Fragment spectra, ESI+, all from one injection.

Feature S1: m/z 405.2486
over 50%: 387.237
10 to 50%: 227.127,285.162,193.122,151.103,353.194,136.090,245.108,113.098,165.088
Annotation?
Composition C20H37O8+; not identified further. This scan alone may not settle the call. Much of the strong signal is not assigned to this ion. Elutes at 252 s.

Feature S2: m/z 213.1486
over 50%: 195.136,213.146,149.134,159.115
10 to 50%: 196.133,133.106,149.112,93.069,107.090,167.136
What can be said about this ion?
Ion formula probably C12H21O3+. Elutes at 249 s.

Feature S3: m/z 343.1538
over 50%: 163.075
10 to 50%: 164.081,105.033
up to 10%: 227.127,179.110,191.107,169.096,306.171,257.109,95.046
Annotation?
[M+H]+ of C20H22O5; best candidate, uncertain: Di(propylene glycol) dibenzoate, CC(COCC(C)OC(=O)c1ccccc1)OC(=O)c1ccccc1. Likely class: Benzene and substituted derivatives. (p = 0.56). Elutes at 286 s.
Chance of each structure for C20H22O5 [M+H]+: Di(propylene glycol) dibenzoate, CC(COCC(C)OC(=O)c1ccccc1)OC(=O)c1ccccc1: 56% | 2-(2-benzoyloxypropoxy)propyl benzoate, CC(COC(=O)c1ccccc1)OCC(C)OC(=O)c1ccccc1: 11% | 3-(3-benzoyloxypropoxy)propyl benzoate, O=C(OCCCOCCCOC(=O)c1ccccc1)c1ccccc1: 10% | 2-(1-benzoyloxypropan-2-yloxy)propyl benzoate, CC(COC(=O)c1ccccc1)OC(C)COC(=O)c1ccccc1: 9% | something else: 14%
Annotated peaks: m/z 227.127 C12H19O4+ | m/z 191.107 C12H15O2+ | m/z 163.075 C10H11O2+ | m/z 105.033 C7H5O+

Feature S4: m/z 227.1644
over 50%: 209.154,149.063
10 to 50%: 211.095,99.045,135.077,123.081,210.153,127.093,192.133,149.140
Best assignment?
Ion formula probably C13H23O3+. Much of the strong signal is not assigned to this ion. Elutes at 253 s.

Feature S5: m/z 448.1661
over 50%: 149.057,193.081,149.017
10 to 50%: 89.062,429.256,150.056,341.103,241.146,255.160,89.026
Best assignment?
Ion formula probably C23H27O9+. What was isolated is the M+1 isotope of that ion. Elutes at 276 s.

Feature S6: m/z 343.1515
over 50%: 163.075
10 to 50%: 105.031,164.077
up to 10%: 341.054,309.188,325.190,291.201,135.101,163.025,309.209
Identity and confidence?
[M+H]+ of C20H22O5; best candidate, uncertain: Di(propylene glycol) dibenzoate, CC(COCC(C)OC(=O)c1ccccc1)OC(=O)c1ccccc1. This scan alone may not settle the call. (p = 0.65). Elutes at 254 s.
Chance of each structure for C20H22O5 [M+H]+: Di(propylene glycol) dibenzoate, CC(COCC(C)OC(=O)c1ccccc1)OC(=O)c1ccccc1: 65% | 2-(2-benzoyloxypropoxy)propyl benzoate, CC(COC(=O)c1ccccc1)OCC(C)OC(=O)c1ccccc1: 7% | something else: 28%
Annotated peaks: m/z 163.075 C10H11O2+ | m/z 135.101 C6H15O3+

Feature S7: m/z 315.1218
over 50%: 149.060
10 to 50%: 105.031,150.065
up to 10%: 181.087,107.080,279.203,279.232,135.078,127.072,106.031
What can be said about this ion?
[M+H]+ of C18H18O5, probably Diethylene glycol dibenzoate, O=C(OCCOCCOC(=O)c1ccccc1)c1ccccc1. This scan alone may not settle the call. (p = 0.86). Elutes at 287 s.
Chance of each structure for C18H18O5 [M+H]+: Diethylene glycol dibenzoate, O=C(OCCOCCOC(=O)c1ccccc1)c1ccccc1: 86% | something else: 14%
Annotated peaks: m/z 181.087 C10H13O3+ (*COCCOC(=O)c1ccccc1) | m/z 149.060 C9H9O2+ (*CCOC(=O)c1ccccc1)

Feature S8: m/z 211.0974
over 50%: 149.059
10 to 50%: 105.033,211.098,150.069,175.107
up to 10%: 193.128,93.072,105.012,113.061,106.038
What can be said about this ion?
[M+H]+ of C11H14O4, probably 2-(2-Hydroxyethoxy)ethyl benzoate, O=C(OCCOCCO)c1ccccc1. Likely class: Benzene and substituted derivatives. This scan alone may not settle the call. (p = 0.77). Elutes at 263 s.
Chance of each structure for C11H14O4 [M+H]+: 2-(2-Hydroxyethoxy)ethyl benzoate, O=C(OCCOCCO)c1ccccc1: 77% | something else: 23%
Annotated peaks: m/z 211.098 C11H15O4+ precursor | m/z 149.059 C9H9O2+ (*CCOC(=O)c1ccccc1) | m/z 113.061 C6H9O2+ loss of C5H6O2 | m/z 105.033 C7H5O+ benzoyl

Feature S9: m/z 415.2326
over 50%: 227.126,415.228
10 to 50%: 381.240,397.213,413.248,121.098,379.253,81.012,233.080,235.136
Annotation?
Ion formula probably C21H35O8+. Another ion of the same compound would help confirm this. Much of the strong signal is not assigned to this ion. Elutes at 262 s.

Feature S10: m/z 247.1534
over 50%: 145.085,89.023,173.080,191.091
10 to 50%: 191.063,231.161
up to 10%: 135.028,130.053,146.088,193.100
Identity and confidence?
[M+H]+ of C12H22O5, probably dibutyl (s)-malate, CCCCOC(=O)CC(O)C(=O)OCCCC. (p = 0.72). Elutes at 290 s.
Chance of each structure for C12H22O5 [M+H]+: dibutyl (s)-malate, CCCCOC(=O)CC(O)C(=O)OCCCC: 72% | something else: 28%
Annotated peaks: m/z 191.091 C8H15O5+ loss of C4H8 | m/z 173.080 C8H13O4+ loss of C4H10O | m/z 145.085 C7H13O3+ | m/z 135.028 C4H7O5+ | m/z 89.023 C3H5O3+

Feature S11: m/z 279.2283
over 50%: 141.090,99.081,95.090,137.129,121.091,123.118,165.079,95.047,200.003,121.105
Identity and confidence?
Composition C18H31O2+; not identified further. This scan alone may not settle the call. Elutes at 292 s.

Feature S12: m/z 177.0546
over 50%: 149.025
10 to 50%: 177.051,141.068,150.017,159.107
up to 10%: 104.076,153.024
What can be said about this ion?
[M+H-H2O]+ of C10H10O4, probably Monoethyl phthalate, CCOC(=O)c1ccccc1C(=O)O. This scan alone may not settle the call. (p = 0.87). Elutes at 281 s.
Chance of each structure for C10H10O4 [M+H-H2O]+: Monoethyl phthalate, CCOC(=O)c1ccccc1C(=O)O: 87% | something else: 13%
Annotated peaks: m/z 149.025 C8H5O3+ loss of C2H4

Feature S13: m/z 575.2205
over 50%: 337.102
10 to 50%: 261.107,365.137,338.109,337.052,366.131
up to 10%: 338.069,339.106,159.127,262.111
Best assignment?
Likely formula C31H36O9 ([M+Na]+, ion C31H36NaO9+). This scan alone may not settle the call. (p = 0.71). Elutes at 278 s.
Annotated peaks: m/z 337.102 C18H18NaO5+

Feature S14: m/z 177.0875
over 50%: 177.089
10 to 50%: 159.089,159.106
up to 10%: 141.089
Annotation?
Ion formula probably C9H14NaO2+. This scan alone may not settle the call. Elutes at 259 s.

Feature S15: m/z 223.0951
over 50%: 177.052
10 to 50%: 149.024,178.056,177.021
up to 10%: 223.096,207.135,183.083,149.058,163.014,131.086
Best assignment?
Composition C12H15O4+; not identified further. This scan alone may not settle the call. Much of the strong signal is not assigned to this ion. Elutes at 281 s.

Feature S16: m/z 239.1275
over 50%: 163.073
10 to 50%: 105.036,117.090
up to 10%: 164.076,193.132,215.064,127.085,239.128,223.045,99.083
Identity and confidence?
Composition C13H19O4+; not identified further. This scan alone may not settle the call. Much of the strong signal is not assigned to this ion. Elutes at 279 s.

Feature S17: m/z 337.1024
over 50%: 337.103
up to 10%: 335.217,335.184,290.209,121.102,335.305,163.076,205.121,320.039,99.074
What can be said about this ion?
Ion formula probably C18H18NaO5+. Another ion of the same compound would help confirm this. Elutes at 253 s.

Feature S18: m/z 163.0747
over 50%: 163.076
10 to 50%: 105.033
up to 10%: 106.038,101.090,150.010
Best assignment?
Likely formula C10H10O2 ([M+H]+, ion C10H11O2+). Elutes at 291 s.

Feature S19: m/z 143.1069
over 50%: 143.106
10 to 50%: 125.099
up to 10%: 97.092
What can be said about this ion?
Composition C8H15O2+; not identified further. This scan alone may not settle the call. Elutes at 268 s.

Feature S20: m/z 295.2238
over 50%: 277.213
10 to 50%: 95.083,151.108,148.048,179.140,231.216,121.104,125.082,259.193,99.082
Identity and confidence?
Composition C18H31O3+; not identified further. This scan alone may not settle the call. Much of the strong signal is not assigned to this ion. Elutes at 251 s.

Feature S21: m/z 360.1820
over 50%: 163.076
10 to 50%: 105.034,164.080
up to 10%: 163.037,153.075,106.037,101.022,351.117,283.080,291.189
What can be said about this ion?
[M+NH4]+ of C20H22O5; probably Di(propylene glycol) dibenzoate, CC(COCC(C)OC(=O)c1ccccc1)OC(=O)c1ccccc1 or a near isomer. (p = 0.81). Elutes at 263 s.
Chance of each structure for C20H22O5 [M+NH4]+: Di(propylene glycol) dibenzoate, CC(COCC(C)OC(=O)c1ccccc1)OC(=O)c1ccccc1: 49% | 2-(2-benzoyloxypropoxy)propyl benzoate, CC(COC(=O)c1ccccc1)OCC(C)OC(=O)c1ccccc1: 21% | 2-(1-benzoyloxypropan-2-yloxy)propyl benzoate, CC(COC(=O)c1ccccc1)OC(C)COC(=O)c1ccccc1: 11% | 3-(3-benzoyloxypropoxy)propyl benzoate, O=C(OCCCOCCCOC(=O)c1ccccc1)c1ccccc1: 9% | something else: 10%
Annotated peaks: m/z 163.076 C10H11O2+ | m/z 163.037 C9H7O3+ | m/z 105.034 C7H5O+

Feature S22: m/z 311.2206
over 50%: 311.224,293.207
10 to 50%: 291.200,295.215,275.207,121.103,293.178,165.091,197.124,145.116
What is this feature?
Ion formula probably C18H31O4+. This scan alone may not settle the call. Much of the strong signal is not assigned to this ion. Elutes at 273 s.

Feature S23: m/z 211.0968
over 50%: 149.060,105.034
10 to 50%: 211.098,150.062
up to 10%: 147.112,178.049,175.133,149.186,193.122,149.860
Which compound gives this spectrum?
[M+H]+ of C11H14O4, probably 2-(2-Hydroxyethoxy)ethyl benzoate, O=C(OCCOCCO)c1ccccc1. (p = 0.75). Elutes at 296 s.
Chance of each structure for C11H14O4 [M+H]+: 2-(2-Hydroxyethoxy)ethyl benzoate, O=C(OCCOCCO)c1ccccc1: 75% | something else: 25%
Annotated peaks: m/z 211.098 C11H15O4+ precursor | m/z 149.060 C9H9O2+ (*CCOC(=O)c1ccccc1) | m/z 105.034 C7H5O+ benzoyl

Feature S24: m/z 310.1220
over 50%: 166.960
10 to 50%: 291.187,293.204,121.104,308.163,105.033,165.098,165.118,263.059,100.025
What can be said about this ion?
Ion formula probably C12H25NO4PS+. This scan alone may not settle the call. Elutes at 269 s.

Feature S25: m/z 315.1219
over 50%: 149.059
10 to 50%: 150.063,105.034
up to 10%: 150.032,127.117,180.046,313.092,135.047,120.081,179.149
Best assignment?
[M+H]+ of C18H18O5; a weak lead is Diethylene glycol dibenzoate, O=C(OCCOCCOC(=O)c1ccccc1)c1ccccc1 or something close to it. This scan alone may not settle the call. (p = 0.52). Elutes at 255 s.
Chance of each structure for C18H18O5 [M+H]+: Diethylene glycol dibenzoate, O=C(OCCOCCOC(=O)c1ccccc1)c1ccccc1: 44% | something else: 56%
Annotated peaks: m/z 149.059 C9H9O2+ | m/z 105.034 C7H5O+

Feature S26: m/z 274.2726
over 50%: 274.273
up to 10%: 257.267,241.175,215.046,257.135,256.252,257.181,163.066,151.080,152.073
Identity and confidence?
Composition C16H36NO2+; not identified further. This scan alone may not settle the call. Elutes at 282 s.

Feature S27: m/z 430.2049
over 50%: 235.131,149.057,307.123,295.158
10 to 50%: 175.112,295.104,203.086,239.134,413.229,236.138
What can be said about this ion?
No confident formula. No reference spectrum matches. Elutes at 255 s.

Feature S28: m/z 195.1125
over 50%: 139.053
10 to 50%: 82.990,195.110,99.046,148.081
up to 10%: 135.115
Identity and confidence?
Likely formula C8H19O3P ([M+H]+, ion C8H20O3P+). This scan alone may not settle the call. (p = 0.77). Elutes at 268 s.
Chance of each structure for C8H19O3P [M+H]+: dibutyl hydrogen phosphite, CCCCOP(O)OCCCC: 10% | something else: 90%
Annotated peaks: m/z 139.053 C4H12O3P+ loss of C4H8 | m/z 82.990 H4O3P+

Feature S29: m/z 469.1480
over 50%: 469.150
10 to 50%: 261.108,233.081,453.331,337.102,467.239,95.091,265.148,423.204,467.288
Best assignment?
Ion formula probably C23H26NaO9+. Another ion of the same compound would help confirm this. Much of the strong signal is not assigned to this ion. Elutes at 278 s.

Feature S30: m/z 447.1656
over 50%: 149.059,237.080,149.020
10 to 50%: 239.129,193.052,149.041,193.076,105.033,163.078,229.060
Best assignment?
Composition C23H27O9+; not identified further. This scan alone may not settle the call. Much of the strong signal is not assigned to this ion. Elutes at 276 s.

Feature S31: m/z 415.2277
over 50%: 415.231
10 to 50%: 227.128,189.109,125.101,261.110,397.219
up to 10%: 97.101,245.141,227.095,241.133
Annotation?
Composition C21H35O8+; not identified further. May be an in-source fragment. Elutes at 260 s.

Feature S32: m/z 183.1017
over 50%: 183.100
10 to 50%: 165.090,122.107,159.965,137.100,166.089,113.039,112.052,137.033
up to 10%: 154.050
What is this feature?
Ion formula probably C10H15O3+. Elutes at 279 s.

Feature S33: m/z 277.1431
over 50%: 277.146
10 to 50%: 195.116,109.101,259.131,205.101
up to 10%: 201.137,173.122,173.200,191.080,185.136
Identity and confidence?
Ion formula probably C16H21O4+. Elutes at 274 s.

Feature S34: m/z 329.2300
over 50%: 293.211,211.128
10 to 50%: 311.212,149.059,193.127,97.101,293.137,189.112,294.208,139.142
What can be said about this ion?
Composition C18H33O5+; not identified further. This scan alone may not settle the call. Much of the strong signal is not assigned to this ion. Elutes at 267 s.

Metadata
Organism or sample type: Homo sapiens
Acquired on: maXis
Preparation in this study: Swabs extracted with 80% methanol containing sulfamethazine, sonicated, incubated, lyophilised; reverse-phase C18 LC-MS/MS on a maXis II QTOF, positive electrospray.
Clinical group: deceased
Extract: 80% methanol
Method: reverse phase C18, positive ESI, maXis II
Material: skin swab
Treatment: decomposition of donor body outdoors
Title: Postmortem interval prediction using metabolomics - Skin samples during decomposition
